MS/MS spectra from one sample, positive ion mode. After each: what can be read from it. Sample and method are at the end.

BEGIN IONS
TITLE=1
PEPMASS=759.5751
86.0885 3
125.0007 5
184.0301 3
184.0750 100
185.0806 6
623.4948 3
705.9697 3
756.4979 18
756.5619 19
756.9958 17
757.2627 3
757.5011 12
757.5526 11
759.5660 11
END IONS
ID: Likely the lipid PC 34:2 (C42H80NO8P, [M+H]+). The selected precursor is its M+1 isotope peak. Confidence 0.79. tR 706 s.

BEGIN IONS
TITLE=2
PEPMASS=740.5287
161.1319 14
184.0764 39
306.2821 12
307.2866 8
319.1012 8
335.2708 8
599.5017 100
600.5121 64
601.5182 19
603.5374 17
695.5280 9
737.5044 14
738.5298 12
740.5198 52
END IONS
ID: Best ion formula, uncertain: C41H75NO8P+. Likely class: Glycerophospholipids. Confidence 0.89. tR 635 s.
Annotated peaks: 161.1319 = C12H17+ | 184.0764 = C12H10NO+ | 306.2821 = C20H36NO+ | 335.2708 = C18H40O3P+ | 599.5017 = C39H67O4+ | 600.5121 = C35H71NO4P+ | 603.5374 = C39H71O4+ | 740.5198 = C41H75NO8P+ precursor

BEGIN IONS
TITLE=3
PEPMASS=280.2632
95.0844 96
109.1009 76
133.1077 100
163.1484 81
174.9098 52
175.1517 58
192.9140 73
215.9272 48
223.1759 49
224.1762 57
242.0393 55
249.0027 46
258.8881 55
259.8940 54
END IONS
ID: Best ion formula, uncertain: C18H34NO+. tR 357 s.

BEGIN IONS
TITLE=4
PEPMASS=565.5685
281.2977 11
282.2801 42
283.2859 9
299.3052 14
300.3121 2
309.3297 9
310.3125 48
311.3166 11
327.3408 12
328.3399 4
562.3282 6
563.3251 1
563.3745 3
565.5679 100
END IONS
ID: [M+H]+ of C36H72N2O2; a weak lead is N-[2-(hexadecanoylamino)ethyl]octadecanamide, CCCCCCCCCCCCCCCCCC(=O)NCCNC(=O)CCCCCCCCCCCCCCC or something close to it. Confidence 0.52. tR 844 s.
Structure candidates for C36H72N2O2 [M+H]+, most likely first: N-[2-(hexadecanoylamino)ethyl]octadecanamide, CCCCCCCCCCCCCCCCCC(=O)NCCNC(=O)CCCCCCCCCCCCCCC, p=42% | none of these, p=58%
Annotated peaks: 281.2977 = C18H37N2+ | 282.2801 = C18H36NO+ | 299.3052 = C18H39N2O+ | 310.3125 = C20H40NO+ | 565.5679 = C36H73N2O2+ precursor

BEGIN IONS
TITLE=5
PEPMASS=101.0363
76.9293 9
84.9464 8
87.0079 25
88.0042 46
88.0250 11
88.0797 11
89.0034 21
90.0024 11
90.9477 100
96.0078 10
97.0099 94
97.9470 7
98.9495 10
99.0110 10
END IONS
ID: No confident match or formula. tR 899 s.

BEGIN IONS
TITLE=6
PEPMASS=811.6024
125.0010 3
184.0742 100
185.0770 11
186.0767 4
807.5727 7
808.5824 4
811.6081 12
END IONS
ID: Tentatively the lipid PC 38:4 (C46H84NO8P, [M+H]+). The selected precursor is its M+1 isotope peak. Confidence 0.66. tR 441 s.

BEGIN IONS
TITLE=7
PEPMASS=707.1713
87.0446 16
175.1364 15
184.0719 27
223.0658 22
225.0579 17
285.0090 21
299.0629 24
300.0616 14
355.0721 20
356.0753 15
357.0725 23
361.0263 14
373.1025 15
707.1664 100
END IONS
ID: No annotation. tR 598 s.

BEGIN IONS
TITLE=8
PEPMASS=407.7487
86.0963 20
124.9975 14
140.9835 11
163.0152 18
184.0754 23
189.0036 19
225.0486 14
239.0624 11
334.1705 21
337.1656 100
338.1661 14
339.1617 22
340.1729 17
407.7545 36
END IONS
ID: No annotation. tR 531 s.

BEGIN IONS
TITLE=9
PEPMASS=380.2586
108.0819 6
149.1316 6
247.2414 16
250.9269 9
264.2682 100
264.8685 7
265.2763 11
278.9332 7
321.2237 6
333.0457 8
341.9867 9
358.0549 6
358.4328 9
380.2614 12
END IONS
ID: The ion is C18H39NO5P+. tR 203 s.

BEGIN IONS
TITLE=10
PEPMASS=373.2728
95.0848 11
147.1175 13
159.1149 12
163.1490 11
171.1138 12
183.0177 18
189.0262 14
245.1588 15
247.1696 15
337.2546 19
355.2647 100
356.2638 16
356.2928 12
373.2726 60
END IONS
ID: Best ion formula, uncertain: C24H37O3+. Likely class: Steroids and steroid derivatives. Confidence 0.89. tR 175 s.
Annotated peaks: 95.0848 = C7H11+ | 147.1175 = C11H15+ | 163.1490 = C12H19+ | 247.1696 = C16H23O2+ | 337.2546 = C24H33O+ (2 H2O lost) | 355.2647 = C24H35O2+ (H2O lost) | 373.2726 = C24H37O3+ precursor

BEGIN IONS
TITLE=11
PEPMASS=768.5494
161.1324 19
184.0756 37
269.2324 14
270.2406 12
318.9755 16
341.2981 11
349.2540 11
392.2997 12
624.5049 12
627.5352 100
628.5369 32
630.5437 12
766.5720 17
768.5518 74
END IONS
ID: Unknown. tR 431 s.

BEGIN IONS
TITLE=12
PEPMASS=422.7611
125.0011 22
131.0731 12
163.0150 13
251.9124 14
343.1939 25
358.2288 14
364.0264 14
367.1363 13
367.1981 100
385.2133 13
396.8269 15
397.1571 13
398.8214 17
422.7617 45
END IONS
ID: Not annotated. tR 370 s.

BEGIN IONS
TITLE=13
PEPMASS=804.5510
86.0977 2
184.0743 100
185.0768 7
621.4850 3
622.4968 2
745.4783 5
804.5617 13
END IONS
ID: Likely the lipid PC 38:7 (C46H78NO8P, [M+H]+). Confidence 0.81. tR 498 s.
Annotated peaks: 184.0743 = C5H15NO4P+ | 745.4783 = C43H70O8P+ (C3H9N lost) | 804.5617 = C46H79NO8P+ precursor

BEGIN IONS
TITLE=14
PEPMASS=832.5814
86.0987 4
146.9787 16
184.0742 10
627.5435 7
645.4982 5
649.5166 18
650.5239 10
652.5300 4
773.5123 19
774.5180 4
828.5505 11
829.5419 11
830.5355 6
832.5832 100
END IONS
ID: Likely the lipid PC O-38:5;O (C46H84NO8P, [M+Na]+). tR 819 s.

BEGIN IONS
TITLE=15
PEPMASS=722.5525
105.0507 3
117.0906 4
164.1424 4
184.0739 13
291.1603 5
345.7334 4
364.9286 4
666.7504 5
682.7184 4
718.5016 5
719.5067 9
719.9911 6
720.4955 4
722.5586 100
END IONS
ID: No annotation. tR 630 s.

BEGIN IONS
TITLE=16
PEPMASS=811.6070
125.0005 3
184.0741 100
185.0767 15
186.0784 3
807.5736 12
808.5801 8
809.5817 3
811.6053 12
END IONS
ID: Likely the lipid PC 38:4 (C46H84NO8P, [M+H]+). The selected precursor is its M+1 isotope peak. Confidence 0.85. tR 339 s.

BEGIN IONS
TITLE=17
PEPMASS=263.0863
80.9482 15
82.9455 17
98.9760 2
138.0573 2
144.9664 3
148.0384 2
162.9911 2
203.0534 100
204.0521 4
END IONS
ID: Candidate ion formulas, none certain: C13H15N2O2S+ 0.09. tR 16 s.

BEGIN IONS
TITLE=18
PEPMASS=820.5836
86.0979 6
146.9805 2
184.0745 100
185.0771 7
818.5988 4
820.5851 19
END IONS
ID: Likely formula C47H82NO8P ([M+H]+, ion C47H83NO8P+). Likely class: Glycerophospholipids. Confidence 0.89. tR 538 s.
Annotated peaks: 184.0745 = C5H15NO4P+ | 820.5851 = C47H83NO8P+ precursor

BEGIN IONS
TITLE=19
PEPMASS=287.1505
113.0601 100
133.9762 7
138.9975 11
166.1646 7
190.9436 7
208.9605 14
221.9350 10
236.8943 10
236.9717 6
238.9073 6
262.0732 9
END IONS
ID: Tentatively C=C(C)C(=O)OCCOCCOCCOC(=O)C(=C)C (C14H22O6, [M+H]+). A better scan would help confirm this. Confidence 0.68. tR 180 s.
Structure candidates for C14H22O6 [M+H]+, most likely first: C=C(C)C(=O)OCCOCCOCCOC(=O)C(=C)C, p=68% | none of these, p=32%
Annotated peaks: 113.0601 = C6H9O2+

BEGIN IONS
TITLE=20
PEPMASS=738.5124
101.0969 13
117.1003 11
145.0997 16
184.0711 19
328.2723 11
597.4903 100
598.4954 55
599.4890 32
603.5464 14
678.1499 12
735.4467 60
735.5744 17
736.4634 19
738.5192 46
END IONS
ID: Precursor loses C2H8NO4P to 597.4903. tR 621 s.

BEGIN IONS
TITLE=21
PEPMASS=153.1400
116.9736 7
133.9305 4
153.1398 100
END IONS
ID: Best ion formula, uncertain: C9H17N2+. A better scan would help confirm this. tR 765 s.

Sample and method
Sample origin: Mus musculus
Instrument: maXis
Study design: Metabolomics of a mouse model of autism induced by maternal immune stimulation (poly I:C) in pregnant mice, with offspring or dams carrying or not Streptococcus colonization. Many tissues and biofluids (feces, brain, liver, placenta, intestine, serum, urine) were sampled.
This injection: material: serum; treatment: poly I:C, no Streptococcus
Study: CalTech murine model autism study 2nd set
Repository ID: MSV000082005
